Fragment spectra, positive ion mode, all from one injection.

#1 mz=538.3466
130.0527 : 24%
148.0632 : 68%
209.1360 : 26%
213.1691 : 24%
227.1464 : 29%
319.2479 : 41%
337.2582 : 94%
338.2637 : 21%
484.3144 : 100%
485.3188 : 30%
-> Neutral losses: 3 H2O to 484.3144. Retention time: 5.2 min.

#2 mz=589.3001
346.1921 : 14% [C22H24N3O+]
348.2056 : 27% [C19H28N2O4+•]
392.1970 : 16% [C23H26N3O3+]
406.2114 : 22%
421.2351 : 24% [C22H33N2O6+]
464.2170 : 100% [C26H30N3O5+]
465.2233 : 94%
466.2296 : 40%
467.2327 : 9%
589.3008 : 30%
-> Likely formula C33H40N4O6 ([M+H]+, ion C33H41N4O6+). Likely class: Tetrapyrroles and derivatives. Estimated probability 0.87. Retention time: 5.1 min.
Candidates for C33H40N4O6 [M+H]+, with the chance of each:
CC=C1C(=CC2=NC(=Cc3[nH]c(CC4NC(=O)C(CC)=C4C)c(C)c3CCC(=O)O)C(CCC(=O)O)=C2C)NC(=O)C1C (in silico): 0.13
none of these: 0.87

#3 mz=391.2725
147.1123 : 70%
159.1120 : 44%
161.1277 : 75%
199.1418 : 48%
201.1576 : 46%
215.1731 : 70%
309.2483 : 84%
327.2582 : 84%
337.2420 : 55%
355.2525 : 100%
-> Neutral losses: 2 H2O to 355.2525, 3 H2O to 337.2420, CH2O2 + H2O to 327.2582. Small ions: 147.1123 C6H15N2O2+. Retention time: 6.0 min.

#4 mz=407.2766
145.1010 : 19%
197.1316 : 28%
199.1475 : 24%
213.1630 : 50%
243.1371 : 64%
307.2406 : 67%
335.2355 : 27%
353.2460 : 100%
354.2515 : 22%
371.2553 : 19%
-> Neutral losses: 2 H2O to 371.2553, 3 H2O to 353.2460. Small ions: 145.1010 C11H13+. Retention time: 5.4 min.

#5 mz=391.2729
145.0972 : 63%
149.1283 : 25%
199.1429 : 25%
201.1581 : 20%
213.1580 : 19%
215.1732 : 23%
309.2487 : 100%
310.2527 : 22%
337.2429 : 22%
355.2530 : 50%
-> Neutral losses: 2 H2O to 355.2530, 3 H2O to 337.2429. Small ions: 149.1283 C6H17N2O2+, 145.0972 C6H13N2O2+. Retention time: 6.1 min.

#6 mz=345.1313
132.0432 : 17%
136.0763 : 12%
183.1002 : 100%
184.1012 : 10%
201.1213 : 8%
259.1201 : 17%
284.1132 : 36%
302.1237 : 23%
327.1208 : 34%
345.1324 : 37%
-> Neutral losses: H2O to 327.1208. Small ions: 136.0763 C8H10NO+. Retention time: 1.0 min.

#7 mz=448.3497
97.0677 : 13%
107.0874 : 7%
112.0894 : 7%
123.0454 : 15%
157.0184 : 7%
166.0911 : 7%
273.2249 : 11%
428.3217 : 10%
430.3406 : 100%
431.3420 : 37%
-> Neutral losses: H2O to 430.3406. Retention time: 4.7 min.

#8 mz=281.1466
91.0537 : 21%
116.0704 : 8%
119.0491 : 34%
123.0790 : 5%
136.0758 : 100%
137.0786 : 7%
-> Small ions: 116.0704 C5H10NO2+. Retention time: 0.7 min.

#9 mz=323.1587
124.0764 : 30% [C7H10NO+]
136.0763 : 38% [C8H10NO+]
164.0716 : 100% [C9H10NO2+]
165.0740 : 6%
182.0828 : 10%
265.1567 : 6% [C14H21N2O3+ (C2H2O2 lost)]
-> Best ion formula, uncertain: C16H23N2O5+. Estimated probability 0.51. Retention time: 3.7 min.

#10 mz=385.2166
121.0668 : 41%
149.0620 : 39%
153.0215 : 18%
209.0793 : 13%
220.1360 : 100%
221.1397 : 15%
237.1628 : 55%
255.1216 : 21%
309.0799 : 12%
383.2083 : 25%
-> Not annotated. Retention time: 4.3 min.

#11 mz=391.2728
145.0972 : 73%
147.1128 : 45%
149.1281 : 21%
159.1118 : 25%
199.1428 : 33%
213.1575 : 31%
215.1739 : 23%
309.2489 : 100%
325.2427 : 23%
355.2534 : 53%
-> Neutral losses: 2 H2O to 355.2534. Small ions: 149.1281 C6H17N2O2+, 147.1128 C6H15N2O2+, 145.0972 C6H13N2O2+. Retention time: 6.2 min.

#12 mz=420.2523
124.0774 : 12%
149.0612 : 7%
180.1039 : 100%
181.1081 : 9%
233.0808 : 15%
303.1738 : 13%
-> Best ion formula, uncertain: C22H34N3O5+. This scan alone may not settle the call. Some main peaks are unassigned, so the spectrum may be mixed. Retention time: 4.2 min.

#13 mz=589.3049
89.0610 : 42%
102.0690 : 20%
133.0877 : 51%
343.1685 : 48%
348.2143 : 34% [C15H30N3O6+]
406.2166 : 24% [C29H28NO+]
464.2227 : 100% [C31H30NO3+]
465.2272 : 95% [C28H33O6+]
466.2350 : 38% [C26H32N3O5+]
589.3065 : 48%
-> Likely formula C33H40N4O6 ([M+H]+, ion C33H41N4O6+). This scan alone may not settle the call. Estimated probability 0.72. Retention time: 5.2 min.

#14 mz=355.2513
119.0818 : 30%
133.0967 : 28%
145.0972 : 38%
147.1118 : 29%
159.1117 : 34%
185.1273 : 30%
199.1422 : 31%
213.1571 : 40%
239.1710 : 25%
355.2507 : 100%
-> Small ions: 145.0972 C6H13N2O2+, 133.0967 C5H13N2O2+, 119.0818 C4H11N2O2+. Retention time: 5.7 min.

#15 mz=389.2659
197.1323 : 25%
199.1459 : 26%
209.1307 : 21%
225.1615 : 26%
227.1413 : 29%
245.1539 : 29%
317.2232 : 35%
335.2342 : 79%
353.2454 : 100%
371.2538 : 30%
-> Candidate ion formulas, none certain: C19H37N2O6+ (score 0.80, explains 73%); C22H38NaO4+ (score 0.13, explains 85%). Top candidate: [M+H]+ of C19H36N2O6. If C19H37N2O6+: fragments: 371.2538 C19H35N2O5+, 353.2454 C19H33N2O4+, 335.2342 C19H31N2O3+, 317.2232 C19H29N2O2+, 245.1539 C16H21O2+, 225.1615 C12H21N2O2+, 197.1323 C15H17+. Neutral losses: 2 H2O to 353.2454, 3 H2O to 335.2342. Retention time: 5.5 min.

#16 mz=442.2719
86.0972 : 13% [C5H12N+]
107.0505 : 8%
205.1357 : 17%
206.1192 : 100% [C12H16NO2+]
207.1209 : 16%
276.2090 : 8%
277.1927 : 10% [C16H25N2O2+]
294.2182 : 9% [C16H28N3O2+]
425.2454 : 7% [C25H33N2O4+ (NH3 lost)]
442.2720 : 22% [precursor]
-> Likely formula C25H35N3O4 ([M+H]+, ion C25H36N3O4+). Estimated probability 0.81. Retention time: 3.6 min.
Candidates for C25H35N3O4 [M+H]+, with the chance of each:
NCCCCN(CCCNC(=O)CCc1ccc(O)cc1)C(=O)CCc1ccc(O)cc1 (in silico): 0.13
O=C(CCc1ccc(O)cc1)NCCCCNCCCNC(=O)CCc1ccc(O)cc1 (in silico): 0.05
none of these: 0.82

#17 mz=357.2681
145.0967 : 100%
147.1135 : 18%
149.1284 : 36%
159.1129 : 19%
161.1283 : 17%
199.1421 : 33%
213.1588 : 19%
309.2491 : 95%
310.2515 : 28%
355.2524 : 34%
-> Small ions: 149.1284 C6H17N2O2+, 145.0967 C6H13N2O2+. Retention time: 6.1 min.

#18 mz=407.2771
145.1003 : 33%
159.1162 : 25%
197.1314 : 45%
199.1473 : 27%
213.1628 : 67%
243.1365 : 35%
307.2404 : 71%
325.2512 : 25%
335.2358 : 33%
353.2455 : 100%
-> Composition C24H39O5+; not identified further. This scan alone may not settle the call. Retention time: 4.9 min.

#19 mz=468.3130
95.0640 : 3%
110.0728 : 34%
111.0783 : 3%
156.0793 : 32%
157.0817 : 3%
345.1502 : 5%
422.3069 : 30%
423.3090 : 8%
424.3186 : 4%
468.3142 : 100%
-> Best ion formula, uncertain: C26H46NO4S+. The call may need more than this one scan. Estimated probability 0.58. Retention time: 4.5 min.

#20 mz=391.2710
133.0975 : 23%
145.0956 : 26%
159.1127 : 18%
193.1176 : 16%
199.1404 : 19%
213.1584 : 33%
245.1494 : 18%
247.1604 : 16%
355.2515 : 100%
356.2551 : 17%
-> Neutral losses: 2 H2O to 355.2515. Small ions: 133.0975 C5H13N2O2+. Retention time: 5.7 min.

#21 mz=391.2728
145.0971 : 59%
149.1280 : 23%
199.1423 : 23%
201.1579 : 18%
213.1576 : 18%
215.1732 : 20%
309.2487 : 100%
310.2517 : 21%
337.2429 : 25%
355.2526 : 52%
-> Neutral losses: 2 H2O to 355.2526, 3 H2O to 337.2429. Small ions: 149.1280 C6H17N2O2+, 145.0971 C6H13N2O2+. Retention time: 6.1 min.

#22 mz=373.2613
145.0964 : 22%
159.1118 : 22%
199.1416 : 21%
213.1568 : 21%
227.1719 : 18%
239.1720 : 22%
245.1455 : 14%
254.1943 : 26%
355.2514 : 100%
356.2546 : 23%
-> Neutral losses: H2O to 355.2514. Retention time: 5.7 min.

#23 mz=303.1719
86.0969 : 11% [C5H12N+]
120.0821 : 9% [C8H10N+]
121.0887 : 10% [C8H11N+•]
124.0767 : 29% [C7H10NO+]
136.1138 : 5%
138.0920 : 16% [C8H12NO+]
143.1187 : 7% [C7H15N2O+]
162.0932 : 7%
180.1027 : 100% [C10H14NO2+]
181.1056 : 9%
-> Best ion formula, uncertain: C17H23N2O3+. Estimated probability 0.53. Retention time: 3.6 min.

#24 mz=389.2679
145.1008 : 44% [C11H13+]
147.1167 : 53% [C11H15+]
159.1156 : 45%
173.1313 : 34%
199.1478 : 32% [C15H19+]
213.1638 : 29% [C16H21+]
335.2358 : 44% [C24H31O+ (3 H2O lost)]
353.2458 : 100%
355.2637 : 57%
371.2542 : 52%
-> Composition C24H37O4+; not identified further. Likely class: Steroids and steroid derivatives. Estimated probability 1.00. Retention time: 5.1 min.

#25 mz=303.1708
96.0819 : 9% [C6H10N+]
120.0815 : 9% [C8H10N+]
121.0887 : 9%
124.0771 : 21%
134.0963 : 5% [C9H12N+]
138.0911 : 13% [C8H12NO+]
162.0935 : 8%
180.1025 : 100% [C10H14NO2+]
181.1052 : 11%
-> Best ion formula, uncertain: C17H23N2O3+. Estimated probability 0.53. Retention time: 3.5 min.

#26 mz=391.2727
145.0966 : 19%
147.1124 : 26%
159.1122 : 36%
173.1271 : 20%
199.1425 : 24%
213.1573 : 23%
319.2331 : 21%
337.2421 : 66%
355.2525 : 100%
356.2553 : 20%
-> Neutral losses: 2 H2O to 355.2525, 3 H2O to 337.2421. Small ions: 147.1124 C6H15N2O2+, 145.0966 C6H13N2O2+. Retention time: 6.1 min.

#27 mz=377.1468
86.0979 : 23%
110.0708 : 9% [C5H8N3+]
120.0819 : 43% [C8H10N+]
129.1005 : 11%
172.0885 : 22% [C12H12O+•]
215.1384 : 18%
216.0761 : 19% [C11H10N3O2+]
243.0888 : 100% [C12H11N4O2+]
244.0934 : 31%
377.1461 : 31% [precursor]
-> Likely Riboflavin, Cc1cc2nc3c(=O)[nH]c(=O)nc-3n(CC(O)C(O)C(O)CO)c2cc1C (C17H20N4O6, [M+H]+). Likely class: Pteridines and derivatives. Estimated probability 0.83. Retention time: 3.3 min.
Candidates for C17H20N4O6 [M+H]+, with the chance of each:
Riboflavin, Cc1cc2nc3c(=O)[nH]c(=O)nc-3n(CC(O)C(O)C(O)CO)c2cc1C: 0.83
none of these: 0.17

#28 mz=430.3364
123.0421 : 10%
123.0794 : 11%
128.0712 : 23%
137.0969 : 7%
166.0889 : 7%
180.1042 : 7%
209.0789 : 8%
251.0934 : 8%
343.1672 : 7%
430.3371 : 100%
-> Small ions: 137.0969 C9H13O+, 128.0712 C6H10NO2+. Retention time: 4.8 min.

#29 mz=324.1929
95.0612 : 15% [C5H7N2+]
136.0786 : 17%
164.0712 : 33% [C9H10NO2+]
182.0809 : 10% [C9H12NO3+]
247.1471 : 14%
253.1557 : 17% [C13H21N2O3+ (C3H5NO lost)]
265.1559 : 100% [C14H21N2O3+ (C2H5NO lost)]
266.1588 : 11%
282.1829 : 29% [C14H24N3O3+ (C2H2O lost)]
324.1919 : 31% [precursor]
-> Best ion formula, uncertain: C16H26N3O4+. Estimated probability 0.82. Retention time: 3.6 min.

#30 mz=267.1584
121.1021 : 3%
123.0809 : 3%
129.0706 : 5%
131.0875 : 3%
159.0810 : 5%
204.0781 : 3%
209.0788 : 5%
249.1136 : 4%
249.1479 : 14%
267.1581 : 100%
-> Composition C15H23O4+; not identified further. This scan alone may not settle the call. Retention time: 3.8 min.

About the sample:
Species: Homo sapiens
Instrument: maXis
Method: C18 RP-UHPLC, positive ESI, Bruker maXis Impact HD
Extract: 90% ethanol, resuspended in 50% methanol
Material: feces (swab extract)
Project: feeding study
Tags: human, fecal, swab wash test
